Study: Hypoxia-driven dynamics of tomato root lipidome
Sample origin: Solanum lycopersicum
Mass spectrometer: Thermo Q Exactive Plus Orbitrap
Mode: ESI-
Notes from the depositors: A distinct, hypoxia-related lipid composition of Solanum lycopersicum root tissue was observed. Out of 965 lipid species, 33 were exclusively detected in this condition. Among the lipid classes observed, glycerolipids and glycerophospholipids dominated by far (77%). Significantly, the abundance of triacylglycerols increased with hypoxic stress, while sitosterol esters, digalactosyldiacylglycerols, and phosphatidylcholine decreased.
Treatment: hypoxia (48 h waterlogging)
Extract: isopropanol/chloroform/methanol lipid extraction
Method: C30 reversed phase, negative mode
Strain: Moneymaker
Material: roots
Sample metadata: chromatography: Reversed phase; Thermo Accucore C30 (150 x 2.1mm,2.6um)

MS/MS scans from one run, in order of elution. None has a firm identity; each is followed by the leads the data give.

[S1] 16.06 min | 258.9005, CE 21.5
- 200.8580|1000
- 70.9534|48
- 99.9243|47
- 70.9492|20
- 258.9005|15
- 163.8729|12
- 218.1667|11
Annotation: Likely inorganic or metal-containing ion.

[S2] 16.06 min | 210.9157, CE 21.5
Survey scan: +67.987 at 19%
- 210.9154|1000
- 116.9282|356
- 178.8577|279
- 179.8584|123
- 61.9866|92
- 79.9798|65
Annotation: Likely inorganic or metal-containing ion.

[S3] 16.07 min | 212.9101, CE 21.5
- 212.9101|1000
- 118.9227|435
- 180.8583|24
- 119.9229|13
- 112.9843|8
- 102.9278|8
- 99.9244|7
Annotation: Likely inorganic or metal-containing ion.
